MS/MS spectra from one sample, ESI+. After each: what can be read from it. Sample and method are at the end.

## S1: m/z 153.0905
1) 111.044 ... 999 "C6H7O2+ loss of C3H6"
2) 110.071 ... 741
3) 125.060 ... 579 "C7H9O2+ loss of C2H4"
4) 111.080 ... 485 "C7H11O+ loss of C2H2O"
5) 83.049 ... 448 "C5H7O+ loss of C4H6O"
6) 68.943 ... 363
7) 109.959 ... 282
8) 93.070 ... 268 "C7H9+ loss of C2H4O2"
9) 153.091 ... 255 "C9H13O2+ (precursor)"
10) 83.061 ... 248
11) 60.045 ... 248
12) 56.965 ... 222
13) 79.055 ... 213 "C6H7+ loss of C3H6O2"
14) 107.086 ... 199 "C8H11+ loss of CH2O2"
What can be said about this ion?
Tentative composition C9H13O2+. (p = 0.78). Eluted at 8.8 min.

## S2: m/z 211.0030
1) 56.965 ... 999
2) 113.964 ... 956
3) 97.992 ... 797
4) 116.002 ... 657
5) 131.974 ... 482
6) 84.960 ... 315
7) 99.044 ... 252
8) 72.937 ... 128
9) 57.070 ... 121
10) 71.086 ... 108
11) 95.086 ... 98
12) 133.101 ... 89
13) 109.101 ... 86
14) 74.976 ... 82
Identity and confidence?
No confident match or formula. Eluted at 8.8 min.

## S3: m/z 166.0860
1) 120.081 ... 999 "C8H10N+ phenylalanine immonium"
2) 142.967 ... 666
3) 84.960 ... 241
4) 143.967 ... 60
Which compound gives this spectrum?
[M+H]+ of C9H11NO2, probably Phenylalanine, NC(Cc1ccccc1)C(=O)O. Likely class: Carboxylic acids and derivatives. (p = 0.84). Eluted at 8.8 min.
Possible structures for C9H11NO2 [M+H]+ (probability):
  Phenylalanine, NC(Cc1ccccc1)C(=O)O: 0.84
  something else: 0.16

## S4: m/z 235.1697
1) 235.170 ... 999 "C15H23O2+ (precursor)"
2) 179.106 ... 336 "C11H15O2+ loss of C4H8"
3) 113.964 ... 178
4) 57.070 ... 111 "C4H9+"
5) 121.958 ... 86
6) 131.974 ... 73
7) 95.086 ... 64 "C7H11+"
8) 193.930 ... 60
9) 81.070 ... 60 "C6H9+"
10) 233.142 ... 59
11) 52.019 ... 43
What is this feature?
[M+H]+ of C15H22O2; best candidate, uncertain: 3,5-Ditert-butyl-4-hydroxybenzaldehyde, CC(C)(C)c1cc(C=O)cc(C(C)(C)C)c1O. (p = 0.61). Eluted at 8.7 min.
Possible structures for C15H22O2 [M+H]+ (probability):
  3,5-Ditert-butyl-4-hydroxybenzaldehyde, CC(C)(C)c1cc(C=O)cc(C(C)(C)C)c1O: 0.61
  4,4-dimethyl-1-phenylmethoxyhex-5-en-1-ol, C=CC(C)(C)CCC(O)OCc1ccccc1: 0.04
  something else: 0.35

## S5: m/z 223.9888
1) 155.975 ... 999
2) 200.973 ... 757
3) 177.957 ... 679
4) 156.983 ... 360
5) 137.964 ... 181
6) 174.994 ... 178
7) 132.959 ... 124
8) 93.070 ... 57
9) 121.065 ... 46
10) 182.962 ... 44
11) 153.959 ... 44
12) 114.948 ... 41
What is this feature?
Likely inorganic or metal-containing ion. (p = 0.80). Eluted at 8.9 min.

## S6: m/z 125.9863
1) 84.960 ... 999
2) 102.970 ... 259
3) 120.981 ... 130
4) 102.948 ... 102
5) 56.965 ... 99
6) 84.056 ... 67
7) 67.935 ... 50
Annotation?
Likely inorganic or metal-containing ion. (p = 0.80). Eluted at 8.7 min.

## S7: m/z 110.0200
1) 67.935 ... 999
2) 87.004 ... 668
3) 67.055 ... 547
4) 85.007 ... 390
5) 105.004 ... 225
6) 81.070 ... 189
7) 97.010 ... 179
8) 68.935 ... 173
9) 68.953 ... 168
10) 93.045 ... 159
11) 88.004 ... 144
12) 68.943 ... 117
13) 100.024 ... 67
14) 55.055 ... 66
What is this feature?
Probably not a sample metabolite as such: magnesium adduct ion, MgC2H4N3O+. This scan alone may not settle the call. (p = 0.90). Eluted at 8.8 min.

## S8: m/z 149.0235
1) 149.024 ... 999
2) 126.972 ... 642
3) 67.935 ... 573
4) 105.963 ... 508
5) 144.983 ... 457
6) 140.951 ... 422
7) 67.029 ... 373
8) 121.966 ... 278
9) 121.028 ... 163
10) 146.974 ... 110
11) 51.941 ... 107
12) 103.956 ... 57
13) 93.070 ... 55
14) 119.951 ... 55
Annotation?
Tentative composition C8H5O3+. This scan alone may not settle the call. Much of the strong signal is not assigned to this ion. Eluted at 8.9 min.

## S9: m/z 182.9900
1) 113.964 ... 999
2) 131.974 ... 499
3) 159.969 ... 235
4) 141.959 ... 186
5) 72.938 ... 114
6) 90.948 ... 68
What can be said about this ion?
Likely inorganic or metal-containing ion. (p = 0.80). Eluted at 8.7 min.

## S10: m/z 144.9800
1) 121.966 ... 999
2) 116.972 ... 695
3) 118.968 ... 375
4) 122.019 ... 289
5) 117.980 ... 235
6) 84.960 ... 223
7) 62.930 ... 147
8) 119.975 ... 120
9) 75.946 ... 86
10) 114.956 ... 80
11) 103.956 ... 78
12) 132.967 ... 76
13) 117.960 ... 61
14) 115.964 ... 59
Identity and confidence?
Likely inorganic or metal-containing ion. (p = 0.80). Eluted at 8.8 min.

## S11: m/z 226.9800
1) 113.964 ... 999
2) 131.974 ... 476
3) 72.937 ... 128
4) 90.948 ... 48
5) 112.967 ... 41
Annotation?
Probably not a sample metabolite as such: iron adduct ion, FeC8H10NOCl+. (p = 0.67). Eluted at 8.6 min.

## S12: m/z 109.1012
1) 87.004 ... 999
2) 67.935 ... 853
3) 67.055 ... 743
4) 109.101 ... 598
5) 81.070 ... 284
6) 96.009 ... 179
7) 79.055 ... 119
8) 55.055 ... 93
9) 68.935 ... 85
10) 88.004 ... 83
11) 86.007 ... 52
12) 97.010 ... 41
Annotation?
Composition C8H13+; not identified further. This scan alone may not settle the call. Much of the strong signal is not assigned to this ion. Eluted at 8.6 min.

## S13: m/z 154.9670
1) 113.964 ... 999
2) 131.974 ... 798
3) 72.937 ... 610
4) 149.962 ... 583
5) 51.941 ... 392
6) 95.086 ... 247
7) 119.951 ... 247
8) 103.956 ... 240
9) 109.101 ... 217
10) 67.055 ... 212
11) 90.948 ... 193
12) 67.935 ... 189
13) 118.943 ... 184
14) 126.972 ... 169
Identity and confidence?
Likely inorganic or metal-containing ion. (p = 0.80). Eluted at 8.8 min.

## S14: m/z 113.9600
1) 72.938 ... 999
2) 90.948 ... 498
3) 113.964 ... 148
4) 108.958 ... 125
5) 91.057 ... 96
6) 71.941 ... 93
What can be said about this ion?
Likely inorganic or metal-containing ion. This scan alone may not settle the call. (p = 0.77). Eluted at 8.9 min.

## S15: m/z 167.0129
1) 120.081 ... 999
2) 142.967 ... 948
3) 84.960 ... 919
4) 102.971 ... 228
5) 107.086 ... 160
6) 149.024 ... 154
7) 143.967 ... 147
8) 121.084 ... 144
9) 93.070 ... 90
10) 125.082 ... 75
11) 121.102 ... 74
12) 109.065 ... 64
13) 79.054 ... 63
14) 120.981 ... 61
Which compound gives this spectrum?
Probably not a sample metabolite as such: calcium adduct ion, CaC5H7N2O2+. This scan alone may not settle the call. (p = 0.84). Eluted at 8.9 min.

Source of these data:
Organism or sample type: Homo sapiens
Instrument: Q Exactive
Clinical group: healthy
Method: C18 positive ESI, Q Exactive
Extract: ethanol-water (9:1)
Material: arm skin
Dataset: Amerindians UrbanizationGradient
Accession: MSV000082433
